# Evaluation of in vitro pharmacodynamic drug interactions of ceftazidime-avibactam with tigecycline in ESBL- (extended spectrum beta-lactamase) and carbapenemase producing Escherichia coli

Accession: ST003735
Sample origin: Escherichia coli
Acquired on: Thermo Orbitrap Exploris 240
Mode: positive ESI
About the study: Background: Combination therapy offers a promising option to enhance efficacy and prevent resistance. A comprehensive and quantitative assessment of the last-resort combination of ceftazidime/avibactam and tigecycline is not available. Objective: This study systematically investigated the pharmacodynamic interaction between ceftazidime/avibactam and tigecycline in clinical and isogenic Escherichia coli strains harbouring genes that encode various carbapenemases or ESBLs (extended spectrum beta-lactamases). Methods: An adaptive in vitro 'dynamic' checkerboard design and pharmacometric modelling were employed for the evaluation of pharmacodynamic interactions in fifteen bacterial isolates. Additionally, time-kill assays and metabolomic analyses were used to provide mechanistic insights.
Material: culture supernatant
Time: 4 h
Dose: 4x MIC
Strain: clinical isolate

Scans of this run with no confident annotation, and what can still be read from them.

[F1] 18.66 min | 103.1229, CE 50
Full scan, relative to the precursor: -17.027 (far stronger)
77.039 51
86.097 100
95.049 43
Ion C5H15N2+, likely [M+H]+ of C5H14N2; structure open. Class: Organonitrogen compounds. Estimated probability 0.85.
Fragment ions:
- m/z 86.097 C5H12N+ loss of NH3
Possible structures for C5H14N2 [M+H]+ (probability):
- Cadaverine, NCCCCCN, p=0.15
- Dimethylaminopropylamine, CN(C)CCCN, p=0.15
- something else, p=0.70

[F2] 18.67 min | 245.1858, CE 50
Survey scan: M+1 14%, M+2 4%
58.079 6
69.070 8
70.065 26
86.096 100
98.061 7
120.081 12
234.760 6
Tentatively H-Leu-Ile-OH, CCC(C)C(NC(=O)C(N)CC(C)C)C(=O)O or a related isomer (C12H24N2O3, [M+H]+). Class: Carboxylic acids and derivatives. Estimated probability 0.57.
Fragment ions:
- m/z 69.070 C5H9+
- m/z 70.065 C4H8N+
- m/z 86.096 C5H12N+
- m/z 98.061 C5H8NO+
- m/z 120.081 C8H10N+

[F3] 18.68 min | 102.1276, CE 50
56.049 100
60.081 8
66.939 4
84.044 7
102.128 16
The ion is C6H16N+. The spectrum may be mixed.
